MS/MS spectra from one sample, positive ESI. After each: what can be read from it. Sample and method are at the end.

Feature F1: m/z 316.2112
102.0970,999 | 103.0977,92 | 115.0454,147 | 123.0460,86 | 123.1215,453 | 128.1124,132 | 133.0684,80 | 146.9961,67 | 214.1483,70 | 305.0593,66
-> Ion formula C16H30NO5+; adduct and structure open. This scan alone may not settle the call. Some main peaks are unassigned, so the spectrum may be mixed. Eluted at 2.3 min.

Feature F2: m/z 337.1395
126.0965,308 | 166.0523,291 "C11H6N2+•" | 178.0500,208 "C9H8NO3+" | 221.1027,101 "C9H17O6+" | 231.1141,623 "C13H15N2O2+" | 232.1001,106 | 249.1224,999 | 250.1315,130 | 291.1354,375 "C15H19N2O4+ (CH2O2 lost)" | 295.1306,125 "C14H19N2O5+ (C2H2O lost)"
-> Ion C16H21N2O6+, likely [M+H]+ of C16H20N2O6; structure open. Eluted at 2.5 min.

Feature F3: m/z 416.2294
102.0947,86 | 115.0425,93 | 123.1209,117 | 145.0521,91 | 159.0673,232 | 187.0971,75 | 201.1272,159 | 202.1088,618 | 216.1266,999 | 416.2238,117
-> Ion formula probably C20H34NO8+. This scan alone may not settle the call. Eluted at 2.6 min.

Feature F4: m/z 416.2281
115.0444,165 | 116.0735,174 | 123.1186,230 "C9H15+" | 157.1026,166 "C12H13+" | 159.0702,451 | 183.1097,144 | 202.1074,769 "C9H16NO4+" | 203.1098,157 | 216.1235,999 "C10H18NO4+" | 217.1259,151
-> Ion C20H34NO8+, likely [M+H]+ of C20H33NO8; structure open. This scan alone may not settle the call. Eluted at 2.7 min.
Structure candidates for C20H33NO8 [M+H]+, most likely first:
  COC(=O)CCC(=O)OCCN1C(C)(C)CC(OC(=O)CCC(=O)O)CC1(C)C (in silico): 0.14
  other: 0.86

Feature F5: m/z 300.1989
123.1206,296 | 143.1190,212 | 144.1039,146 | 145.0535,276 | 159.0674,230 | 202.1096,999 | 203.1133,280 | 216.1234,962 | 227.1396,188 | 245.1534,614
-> Not annotated. Eluted at 2.8 min.

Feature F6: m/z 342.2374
116.0732,293 | 145.0530,566 "C9H7NO+•" | 171.1200,91 | 183.1496,93 "C10H19N2O+" | 187.1118,75 "C13H15O+" | 199.1842,166 | 202.1074,999 "C9H16NO4+" | 203.1140,80 | 237.1109,105 | 325.1956,79
-> [M+H]+ of C17H31N3O4; a weak lead is Ile-Ile-Pro, CCC(C)C(N)C(=O)NC(C(=O)N1CCCC1C(=O)O)C(C)CC or something close to it. This scan alone may not settle the call. Eluted at 2.9 min.
Structure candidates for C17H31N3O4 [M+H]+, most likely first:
  Ile-Ile-Pro, CCC(C)C(N)C(=O)NC(C(=O)N1CCCC1C(=O)O)C(C)CC: 0.13
  Ile-Leu-Pro, CCC(C)C(N)C(=O)NC(CC(C)C)C(=O)N1CCCC1C(=O)O: 0.05
  Leu-Leu-Pro, CC(C)CC(N)C(=O)NC(CC(C)C)C(=O)N1CCCC1C(=O)O: 0.04
  Leu-Ile-Pro, CCC(C)C(NC(=O)C(N)CC(C)C)C(=O)N1CCCC1C(=O)O: 0.03
  other: 0.75

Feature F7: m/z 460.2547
130.0545,342 | 159.0689,205 "C10H9NO+•" | 175.0778,291 | 189.0755,759 "C8H13O5+" | 189.1342,214 | 201.1238,229 | 203.0716,212 "C12H11O3+" | 221.0795,485 | 246.1359,999 "C11H20NO5+" | 460.2505,205
-> Ion C22H38NO9+, likely [M+H]+ of C22H37NO9; structure open. This scan alone may not settle the call. Eluted at 3.0 min.
Structure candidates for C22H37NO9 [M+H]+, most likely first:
  COC(=O)CCC(=O)OC1CC(C)(C)N(CCOC(=O)CCC(=O)OCCO)C(C)(C)C1 (in silico): 0.15
  other: 0.85

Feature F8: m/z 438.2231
120.0860,76 | 132.0690,999 "C8H8N2+•" | 133.0716,97 | 142.0541,84 | 159.0837,116 | 199.1465,86 "C10H19N2O2+" | 213.1257,61 "C10H17N2O3+" | 227.1388,70 "C11H19N2O3+" | 234.1102,51 "C8H16N3O5+" | 245.1495,485 "C11H21N2O4+"
-> Ion C21H32N3O7+, likely [M+H]+ of C21H31N3O7; structure open. Eluted at 3.1 min.

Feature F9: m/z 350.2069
123.1189,145 | 145.0516,192 | 157.1377,250 | 159.0657,131 "C7H11O4+" | 202.1080,999 "C9H16NO4+" | 203.1150,141 | 216.1245,690 "C10H18NO4+" | 227.1412,88 "C11H19N2O3+" | 245.1471,118 | 324.2185,86
-> Ion formula probably C18H28N3O4+. This scan alone may not settle the call. Eluted at 3.1 min.
Structure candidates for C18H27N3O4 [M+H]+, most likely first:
  Ala-Phe-Leu, CC(C)CC(NC(=O)C(Cc1ccccc1)NC(=O)C(C)N)C(=O)O: 0.09
  Ala-Phe-Ile, CCC(C)C(NC(=O)C(Cc1ccccc1)NC(=O)C(C)N)C(=O)O: 0.05
  other: 0.86

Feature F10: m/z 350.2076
123.1207,168 | 124.1278,74 | 143.0979,118 | 145.0524,171 "C9H7NO+•" | 146.0517,62 | 159.0692,138 "C10H9NO+•" | 202.1085,999 "C9H16NO4+" | 203.1124,192 | 216.1238,305 "C10H18NO4+" | 324.2177,64
-> Ion formula probably C18H28N3O4+. This scan alone may not settle the call. Eluted at 3.1 min.
Structure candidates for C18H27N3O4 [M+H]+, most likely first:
  Ala-Phe-Leu, CC(C)CC(NC(=O)C(Cc1ccccc1)NC(=O)C(C)N)C(=O)O: 0.09
  Ala-Phe-Ile, CCC(C)C(NC(=O)C(Cc1ccccc1)NC(=O)C(C)N)C(=O)O: 0.05
  other: 0.86

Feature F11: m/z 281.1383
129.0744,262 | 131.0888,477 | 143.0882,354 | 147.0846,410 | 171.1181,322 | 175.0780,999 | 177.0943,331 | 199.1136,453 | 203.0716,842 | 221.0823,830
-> Fragments with one fitting formula: 171.1181 C13H15+. Eluted at 3.2 min.

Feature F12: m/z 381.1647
137.0269,42 | 178.0509,68 "C9H8NO3+" | 204.0668,180 "C11H10NO3+" | 222.0772,999 "C11H12NO4+" | 223.0804,116 | 232.0623,56 "C12H10NO4+" | 250.0729,34
-> Ion C18H25N2O7+, likely [M+H]+ of C18H24N2O7; structure open. Likely class: Carboxylic acids and derivatives. Eluted at 3.2 min.

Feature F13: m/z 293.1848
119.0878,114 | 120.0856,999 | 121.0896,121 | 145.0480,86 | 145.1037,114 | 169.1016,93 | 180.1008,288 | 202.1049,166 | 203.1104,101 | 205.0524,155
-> Ion C16H25N2O3+, likely [M+H]+ of C16H24N2O3; structure open. Some main peaks are unassigned, so the spectrum may be mixed. Eluted at 3.4 min.

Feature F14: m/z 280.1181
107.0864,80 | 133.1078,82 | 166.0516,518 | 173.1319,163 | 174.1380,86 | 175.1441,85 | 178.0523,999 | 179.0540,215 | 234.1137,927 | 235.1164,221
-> Ion formula C14H18NO5+; adduct and structure open. This scan alone may not settle the call. Eluted at 3.5 min.

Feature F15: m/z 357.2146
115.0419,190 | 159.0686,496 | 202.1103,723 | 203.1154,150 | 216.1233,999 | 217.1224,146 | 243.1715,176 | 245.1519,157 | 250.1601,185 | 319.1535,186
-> No confident match or formula. Eluted at 3.5 min.

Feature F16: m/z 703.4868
114.1324,447 | 175.1212,78 | 185.1027,94 | 289.1873,165 | 302.2199,104 "C13H28N5O3+" | 402.2724,342 "C18H36N5O5+" | 403.2794,73 "C16H35N8O4+" | 529.3743,208 | 530.3743,82 | 703.4882,999 "C36H63N8O6+ (precursor)"
-> Ion formula probably C36H63N8O6+. Eluted at 3.5 min.
Structure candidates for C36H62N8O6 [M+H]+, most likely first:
  CCC(C)C(C(=O)NC(CCCN=C(N)N)C(=O)O)N(C)C(=O)C(CC(C)C)NC(=O)C(Cc1ccccc1)NC(=O)C(CC(C)C)N(C)C: 0.17
  other: 0.83

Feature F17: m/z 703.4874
114.1319,451 | 175.1211,92 | 185.1034,84 "C7H13N4O2+" | 261.1948,58 | 289.1912,212 | 402.2738,340 "C18H36N5O5+" | 403.2741,119 "C22H35N4O3+" | 529.3711,165 "C25H49N6O6+" | 530.3753,72 | 703.4861,999 "C36H63N8O6+ (precursor)"
-> Ion formula probably C36H63N8O6+. Eluted at 3.6 min.
Structure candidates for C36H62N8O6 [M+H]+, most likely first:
  CCC(C)C(C(=O)NC(CCCN=C(N)N)C(=O)O)N(C)C(=O)C(CC(C)C)NC(=O)C(Cc1ccccc1)NC(=O)C(CC(C)C)N(C)C: 0.17
  other: 0.83

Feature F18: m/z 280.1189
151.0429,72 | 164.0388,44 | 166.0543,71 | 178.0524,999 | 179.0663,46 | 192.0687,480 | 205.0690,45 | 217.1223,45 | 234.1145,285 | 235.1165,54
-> Ion formula C14H18NO5+; adduct and structure open. This scan alone may not settle the call. Some main peaks are unassigned, so the spectrum may be mixed. Eluted at 3.6 min.

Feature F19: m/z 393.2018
166.0520,143 | 178.0520,341 "C9H8NO3+" | 234.1139,999 "C13H16NO3+" | 235.1165,93
-> Ion formula probably C20H29N2O6+. Eluted at 3.8 min.

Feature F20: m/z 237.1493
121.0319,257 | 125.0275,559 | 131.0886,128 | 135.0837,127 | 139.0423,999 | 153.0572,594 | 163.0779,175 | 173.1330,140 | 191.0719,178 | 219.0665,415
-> Ion formula probably C14H21O3+. This ion alone may not settle the call. Some main peaks are unassigned, so the spectrum may be mixed. Eluted at 3.9 min.

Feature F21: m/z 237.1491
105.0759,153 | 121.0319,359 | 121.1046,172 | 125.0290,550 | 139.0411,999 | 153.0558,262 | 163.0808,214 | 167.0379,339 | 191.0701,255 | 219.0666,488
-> Ion formula probably C14H21O3+. This ion alone may not settle the call. Some main peaks are unassigned, so the spectrum may be mixed. Eluted at 3.9 min.

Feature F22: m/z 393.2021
100.1160,107 | 166.0520,100 | 178.0519,522 "C9H8NO3+" | 179.0482,83 | 192.0647,180 | 232.0960,109 | 234.1146,999 "C13H16NO3+" | 235.1176,151 | 278.1029,93 "C14H16NO5+" | 391.2000,112
-> Ion formula probably C20H29N2O6+. Eluted at 4.0 min.

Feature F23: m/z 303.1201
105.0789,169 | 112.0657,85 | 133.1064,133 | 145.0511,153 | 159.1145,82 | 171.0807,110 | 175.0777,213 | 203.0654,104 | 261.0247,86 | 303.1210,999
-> Ion formula probably C15H20NaO5+. Eluted at 4.2 min.

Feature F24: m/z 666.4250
100.1174,384 | 227.1752,122 | 247.1802,470 | 275.1753,999 | 276.1768,141 | 357.2159,107 "C16H29N4O5+" | 388.2580,568 "C17H34N5O5+" | 389.2617,134 | 501.3391,434 "C34H45O3+" | 502.3463,222 "C32H44N3O2+"
-> Ion C37H56N5O6+, likely [M+H]+ of C37H55N5O6; structure open. Eluted at 4.5 min.

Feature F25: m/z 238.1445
108.0852,31 | 109.0690,53 | 119.0900,46 | 136.1162,200 | 137.0994,31 | 148.0775,95 "C9H10NO+ (C4H10O2 lost)" | 150.1299,45 | 178.1246,999 "C11H16NO+ (C2H4O2 lost)" | 179.1281,134 | 238.1431,89 "C13H20NO3+ (precursor)"
-> Ion C13H20NO3+, likely [M+H]+ of C13H19NO3; structure open. This scan alone may not settle the call. Eluted at 4.6 min.

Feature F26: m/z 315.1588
145.0685,38 | 157.0686,68 | 171.0827,39 | 187.0771,999 "C12H11O2+" | 188.0805,145 | 199.0772,174 "C13H11O2+" | 213.0931,237 "C14H13O2+" | 214.0963,36 | 227.1451,41 "C16H19O+ (C3H4O3 lost)" | 315.1591,46 "C19H23O4+ (precursor)"
-> [M+H]+ of C19H22O4; best candidate, uncertain: CC(=O)c1ccc2c(c1)C(=O)CC1C(C)(C(=O)O)CCCC21C. Eluted at 4.6 min.
Structure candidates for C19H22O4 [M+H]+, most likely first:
  CC(=O)c1ccc2c(c1)C(=O)CC1C(C)(C(=O)O)CCCC21C: 0.60
  other: 0.40

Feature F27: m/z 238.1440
109.0682,82 | 136.1155,119 | 137.1000,50 | 148.0814,107 | 150.1324,52 | 178.1241,999 "C11H16NO+ (C2H4O2 lost)" | 179.1280,147 | 187.0777,435 | 213.0931,69 | 238.1448,153 "C13H20NO3+ (precursor)"
-> Ion C13H20NO3+, likely [M+H]+ of C13H19NO3; structure open. This scan alone may not settle the call. Eluted at 4.6 min.

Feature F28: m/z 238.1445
108.0860,31 | 109.0688,75 | 119.0893,42 | 136.1155,189 | 148.0790,114 | 178.1245,999 "C11H16NO+ (C2H4O2 lost)" | 179.1284,153 | 187.0784,31 | 238.1425,94 "C13H20NO3+ (precursor)"
-> Ion C13H20NO3+, likely [M+H]+ of C13H19NO3; structure open. This scan alone may not settle the call. Eluted at 4.7 min.

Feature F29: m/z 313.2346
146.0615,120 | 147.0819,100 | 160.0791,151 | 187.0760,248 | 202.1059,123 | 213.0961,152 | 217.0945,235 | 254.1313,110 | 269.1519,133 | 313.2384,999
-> Ion formula probably C18H33O4+. The call may need more than this one scan. Some main peaks are unassigned, so the spectrum may be mixed. Eluted at 4.8 min.

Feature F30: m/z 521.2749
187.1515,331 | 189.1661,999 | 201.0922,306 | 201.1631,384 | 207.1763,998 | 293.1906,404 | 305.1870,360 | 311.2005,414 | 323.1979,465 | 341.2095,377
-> Not annotated. Eluted at 4.8 min.

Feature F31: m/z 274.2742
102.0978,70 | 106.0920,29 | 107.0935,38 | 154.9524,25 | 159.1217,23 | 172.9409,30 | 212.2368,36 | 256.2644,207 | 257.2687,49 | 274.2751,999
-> Ion formula probably C16H36NO2+. Eluted at 4.9 min.

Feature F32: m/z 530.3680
144.1052,39 | 236.1498,999 "C10H22NO5+" | 237.1529,92 | 424.2692,47 | 442.2800,245 "C23H40NO7+ (C5H12O lost)" | 443.2799,52 | 496.3622,98
-> Ion formula probably C28H52NO8+. Eluted at 5.2 min.

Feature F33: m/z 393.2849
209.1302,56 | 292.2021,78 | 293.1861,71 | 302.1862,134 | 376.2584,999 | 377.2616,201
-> Ion formula probably C21H37N4O3+. This ion alone may not settle the call. Eluted at 5.2 min.

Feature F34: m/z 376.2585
208.1434,50 | 209.1306,254 "C11H17N2O2+" | 218.1309,130 "C12H16N3O+" | 275.1760,145 "C16H23N2O2+ (*c1cc(NC(=O)C(C)(C)C)cc(NC(=O)C(C)(C)C)c1)" | 292.2032,336 "C16H26N3O2+ (*Nc1cc(NC(=O)C(C)(C)C)cc(NC(=O)C(C)(C)C)c1)" | 293.1852,185 | 294.1900,45 | 302.1867,338 "C17H24N3O2+ (C4H10O lost)" | 303.1899,70 | 376.2593,999 "C21H34N3O3+ (precursor)"
-> [M+H]+ of C21H33N3O3, probably CC(C)(C)C(=O)Nc1cc(NC(=O)C(C)(C)C)cc(NC(=O)C(C)(C)C)c1. Eluted at 5.2 min.
Structure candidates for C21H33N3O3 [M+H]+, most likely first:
  CC(C)(C)C(=O)Nc1cc(NC(=O)C(C)(C)C)cc(NC(=O)C(C)(C)C)c1: 0.70
  other: 0.30

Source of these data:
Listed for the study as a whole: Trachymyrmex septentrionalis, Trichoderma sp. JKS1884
MS platform: maXis
Sample: material: fungus garden; treatment: Trichoderma sp. JKS1884; time: day 4; extract: dichloromethane:methanol 2:1
Data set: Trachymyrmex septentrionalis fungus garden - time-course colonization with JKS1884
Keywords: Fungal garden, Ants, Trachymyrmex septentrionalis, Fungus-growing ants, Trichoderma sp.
